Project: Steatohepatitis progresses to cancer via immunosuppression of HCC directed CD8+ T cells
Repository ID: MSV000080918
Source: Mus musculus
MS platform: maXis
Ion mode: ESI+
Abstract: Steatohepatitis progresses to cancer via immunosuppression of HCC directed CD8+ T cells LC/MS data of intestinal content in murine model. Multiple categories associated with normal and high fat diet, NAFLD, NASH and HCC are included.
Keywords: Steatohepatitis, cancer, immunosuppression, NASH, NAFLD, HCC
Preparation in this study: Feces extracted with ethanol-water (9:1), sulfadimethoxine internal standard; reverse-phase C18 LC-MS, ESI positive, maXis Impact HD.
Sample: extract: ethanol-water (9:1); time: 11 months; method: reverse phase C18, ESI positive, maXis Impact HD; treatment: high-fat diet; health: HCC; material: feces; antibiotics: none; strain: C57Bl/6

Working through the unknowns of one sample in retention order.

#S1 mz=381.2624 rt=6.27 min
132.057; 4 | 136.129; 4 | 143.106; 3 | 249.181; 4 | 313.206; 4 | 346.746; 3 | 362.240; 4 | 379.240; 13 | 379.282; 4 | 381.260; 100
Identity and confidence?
Best ion formula, uncertain: C20H38NaO5+. A better scan would help confirm this.

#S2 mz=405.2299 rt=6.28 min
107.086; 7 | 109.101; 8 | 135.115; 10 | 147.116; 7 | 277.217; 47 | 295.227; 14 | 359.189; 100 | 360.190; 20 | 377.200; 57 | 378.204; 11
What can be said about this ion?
Best ion formula, uncertain: C20H37O6S+. This ion alone may not settle the call. Confidence 0.59.
Peak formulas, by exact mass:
  m/z 107.086 C8H11+
  m/z 109.101 C8H13+
  m/z 147.116 C11H15+
  m/z 277.217 C18H29O2+
  m/z 295.227 C18H31O3+
  m/z 359.189 C18H31O5S+

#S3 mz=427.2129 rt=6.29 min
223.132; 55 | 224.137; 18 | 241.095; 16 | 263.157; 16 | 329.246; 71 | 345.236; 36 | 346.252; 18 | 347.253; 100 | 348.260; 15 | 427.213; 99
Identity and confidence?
Best ion formula, uncertain: C20H36NaO6S+. A better scan would help confirm this.

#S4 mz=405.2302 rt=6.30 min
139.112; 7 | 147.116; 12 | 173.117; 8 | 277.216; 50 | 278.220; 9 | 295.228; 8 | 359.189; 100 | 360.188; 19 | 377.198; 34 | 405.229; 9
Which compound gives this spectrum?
Best ion formula, uncertain: C20H37O6S+. This ion alone may not settle the call. Confidence 0.64.
Peak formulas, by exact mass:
  m/z 139.112 C9H15O+
  m/z 147.116 C11H15+
  m/z 173.117 C9H17O3+
  m/z 277.216 C18H29O2+
  m/z 359.189 C18H31O5S+
  m/z 377.198 C18H33O6S+
  m/z 405.229 C20H37O6S+ precursor

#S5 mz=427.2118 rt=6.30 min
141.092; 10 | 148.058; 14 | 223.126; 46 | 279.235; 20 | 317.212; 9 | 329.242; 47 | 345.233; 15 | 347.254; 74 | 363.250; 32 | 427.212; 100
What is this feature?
Best ion formula, uncertain: C20H36NaO6S+. A better scan would help confirm this.

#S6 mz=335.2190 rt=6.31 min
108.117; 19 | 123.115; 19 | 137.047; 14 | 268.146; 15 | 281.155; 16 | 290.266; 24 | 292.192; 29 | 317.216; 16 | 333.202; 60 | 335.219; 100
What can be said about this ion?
Best ion formula, uncertain: C18H32NaO4+.

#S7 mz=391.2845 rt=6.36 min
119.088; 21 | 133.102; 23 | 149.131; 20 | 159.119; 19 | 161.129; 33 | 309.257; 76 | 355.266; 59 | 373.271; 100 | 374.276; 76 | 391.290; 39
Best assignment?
Ion formula C24H39O4+; adduct and structure open.

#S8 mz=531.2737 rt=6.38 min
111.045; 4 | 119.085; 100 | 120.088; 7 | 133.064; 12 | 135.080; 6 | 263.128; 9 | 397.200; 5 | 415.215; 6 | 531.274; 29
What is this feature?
Low-mass fragments fit 135.080 C9H11O+, 119.085 C9H11+.

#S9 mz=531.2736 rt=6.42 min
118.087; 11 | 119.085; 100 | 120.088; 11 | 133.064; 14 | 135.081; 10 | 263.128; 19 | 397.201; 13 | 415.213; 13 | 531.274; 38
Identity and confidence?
Low-mass fragments fit 135.081 C9H11O+, 119.085 C9H11+.

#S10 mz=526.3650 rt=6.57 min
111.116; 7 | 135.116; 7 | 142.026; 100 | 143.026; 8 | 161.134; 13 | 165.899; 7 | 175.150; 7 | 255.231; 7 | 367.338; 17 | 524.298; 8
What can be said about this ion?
Low-mass fragments fit 135.116 C10H15+.

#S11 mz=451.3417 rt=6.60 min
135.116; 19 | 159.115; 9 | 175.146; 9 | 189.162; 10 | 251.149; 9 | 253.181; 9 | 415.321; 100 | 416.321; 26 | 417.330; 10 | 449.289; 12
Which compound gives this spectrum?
Ion C27H47O5+, likely [M+H]+ of C27H46O5; structure open. Class: Steroids and steroid derivatives. Confidence 0.82.
Peak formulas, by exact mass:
  m/z 135.116 C10H15+
  m/z 415.321 C27H43O3+

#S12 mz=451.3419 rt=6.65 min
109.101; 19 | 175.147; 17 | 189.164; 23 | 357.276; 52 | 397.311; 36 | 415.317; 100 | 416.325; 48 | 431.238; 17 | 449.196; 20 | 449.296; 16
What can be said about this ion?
Best ion formula, uncertain: C27H47O5+.

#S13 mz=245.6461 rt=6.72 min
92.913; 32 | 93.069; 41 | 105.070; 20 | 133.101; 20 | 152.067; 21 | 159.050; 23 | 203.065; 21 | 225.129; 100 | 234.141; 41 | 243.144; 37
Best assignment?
No confident match or formula.

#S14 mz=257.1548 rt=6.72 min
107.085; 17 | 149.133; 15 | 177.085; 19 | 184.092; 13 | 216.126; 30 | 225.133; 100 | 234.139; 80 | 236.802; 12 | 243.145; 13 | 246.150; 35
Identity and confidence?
Low-mass fragments fit 149.133 C11H17+.

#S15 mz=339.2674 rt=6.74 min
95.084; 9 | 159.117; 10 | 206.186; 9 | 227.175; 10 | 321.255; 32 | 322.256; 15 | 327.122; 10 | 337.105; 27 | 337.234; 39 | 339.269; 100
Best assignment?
Best ion formula, uncertain: C24H35O+. A better scan would help confirm this.

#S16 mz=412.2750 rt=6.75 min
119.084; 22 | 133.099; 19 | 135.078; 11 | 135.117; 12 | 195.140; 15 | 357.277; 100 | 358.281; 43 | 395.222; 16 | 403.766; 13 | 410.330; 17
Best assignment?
Low-mass fragments fit 135.117 C10H15+.

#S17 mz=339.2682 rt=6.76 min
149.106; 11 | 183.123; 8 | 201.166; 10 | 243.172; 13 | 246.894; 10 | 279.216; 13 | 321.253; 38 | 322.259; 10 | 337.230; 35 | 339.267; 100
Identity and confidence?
Best ion formula, uncertain: C24H35O+. A better scan would help confirm this.

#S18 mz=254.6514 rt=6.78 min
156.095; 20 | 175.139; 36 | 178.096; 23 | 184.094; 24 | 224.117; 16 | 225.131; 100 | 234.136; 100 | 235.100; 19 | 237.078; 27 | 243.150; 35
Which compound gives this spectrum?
No annotation.

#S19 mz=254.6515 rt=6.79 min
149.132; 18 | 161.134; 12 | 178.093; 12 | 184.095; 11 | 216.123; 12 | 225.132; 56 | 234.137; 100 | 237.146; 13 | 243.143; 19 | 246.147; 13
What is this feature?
Unassigned.

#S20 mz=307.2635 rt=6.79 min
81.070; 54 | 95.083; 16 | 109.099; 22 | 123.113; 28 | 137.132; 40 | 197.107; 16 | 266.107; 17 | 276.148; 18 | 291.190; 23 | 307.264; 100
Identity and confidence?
Best ion formula, uncertain: C20H35O2+. Much of the strong signal is not assigned to this ion.

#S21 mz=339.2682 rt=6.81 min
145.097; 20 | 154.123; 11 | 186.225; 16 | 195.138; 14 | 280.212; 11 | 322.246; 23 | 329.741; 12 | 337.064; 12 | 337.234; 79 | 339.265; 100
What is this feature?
No confident match or formula.

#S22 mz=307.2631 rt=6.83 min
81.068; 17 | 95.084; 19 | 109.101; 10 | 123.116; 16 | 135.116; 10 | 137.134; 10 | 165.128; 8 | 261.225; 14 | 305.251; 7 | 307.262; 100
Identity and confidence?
Ion formula C20H35O2+; adduct and structure open.

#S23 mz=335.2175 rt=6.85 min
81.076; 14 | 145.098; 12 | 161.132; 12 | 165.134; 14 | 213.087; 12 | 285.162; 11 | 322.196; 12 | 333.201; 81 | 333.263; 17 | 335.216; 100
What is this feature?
No annotation.

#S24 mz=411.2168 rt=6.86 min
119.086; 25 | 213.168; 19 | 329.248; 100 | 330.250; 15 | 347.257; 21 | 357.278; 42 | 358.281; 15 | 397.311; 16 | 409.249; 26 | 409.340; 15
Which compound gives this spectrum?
Best ion formula, uncertain: C20H36NaO5S+. A better scan would help confirm this. Much of the strong signal is not assigned to this ion.

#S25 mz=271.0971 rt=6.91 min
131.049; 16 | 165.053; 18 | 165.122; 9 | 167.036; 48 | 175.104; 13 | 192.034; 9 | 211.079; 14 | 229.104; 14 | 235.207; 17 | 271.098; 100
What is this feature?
Ion formula C16H15O4+; adduct and structure open. A better scan would help confirm this.

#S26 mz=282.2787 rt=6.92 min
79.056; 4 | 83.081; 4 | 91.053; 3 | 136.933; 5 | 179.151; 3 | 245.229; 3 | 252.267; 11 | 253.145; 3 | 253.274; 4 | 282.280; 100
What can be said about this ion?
Best ion formula, uncertain: C18H36NO+.

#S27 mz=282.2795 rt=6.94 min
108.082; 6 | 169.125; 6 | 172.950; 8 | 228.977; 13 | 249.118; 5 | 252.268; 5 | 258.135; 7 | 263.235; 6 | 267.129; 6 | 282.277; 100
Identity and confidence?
Ion formula C18H36NO+; adduct and structure open. A better scan would help confirm this.

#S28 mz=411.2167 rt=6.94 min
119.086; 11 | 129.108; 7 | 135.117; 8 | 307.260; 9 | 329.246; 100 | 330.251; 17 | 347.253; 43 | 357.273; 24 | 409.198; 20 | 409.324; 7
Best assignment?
Best ion formula, uncertain: C20H36NaO5S+. A better scan would help confirm this.

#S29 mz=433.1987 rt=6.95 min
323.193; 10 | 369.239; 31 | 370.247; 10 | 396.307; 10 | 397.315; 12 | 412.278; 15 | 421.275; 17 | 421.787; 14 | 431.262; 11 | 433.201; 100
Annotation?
Unassigned.

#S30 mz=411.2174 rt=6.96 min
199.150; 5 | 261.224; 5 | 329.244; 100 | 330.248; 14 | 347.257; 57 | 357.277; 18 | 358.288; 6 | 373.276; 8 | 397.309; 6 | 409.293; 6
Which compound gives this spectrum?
Best ion formula, uncertain: C20H36NaO5S+. Confidence 0.59.
Peak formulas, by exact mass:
  m/z 199.150 C12H23S+
  m/z 261.224 C15H33OS+
  m/z 329.244 C20H34NaO2+

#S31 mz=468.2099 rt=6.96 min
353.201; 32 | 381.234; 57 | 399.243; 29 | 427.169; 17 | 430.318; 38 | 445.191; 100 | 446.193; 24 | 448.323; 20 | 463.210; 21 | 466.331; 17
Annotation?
No confident match or formula.

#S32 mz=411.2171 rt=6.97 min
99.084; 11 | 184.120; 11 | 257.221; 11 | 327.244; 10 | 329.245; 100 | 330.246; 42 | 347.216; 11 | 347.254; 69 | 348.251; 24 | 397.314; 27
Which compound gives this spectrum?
Best ion formula, uncertain: C20H36NaO5S+. A better scan would help confirm this.

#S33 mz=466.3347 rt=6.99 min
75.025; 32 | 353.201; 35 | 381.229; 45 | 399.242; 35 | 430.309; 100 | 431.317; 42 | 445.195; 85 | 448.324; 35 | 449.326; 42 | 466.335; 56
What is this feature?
Best ion formula, uncertain: C27H48NO3S+. Much of the strong signal is not assigned to this ion.

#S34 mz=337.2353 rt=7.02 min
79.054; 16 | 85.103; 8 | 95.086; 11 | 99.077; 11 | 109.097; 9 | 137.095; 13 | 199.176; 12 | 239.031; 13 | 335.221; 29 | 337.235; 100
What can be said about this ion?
Low-mass fragments fit 137.095 C9H13O+, 79.054 C6H7+.
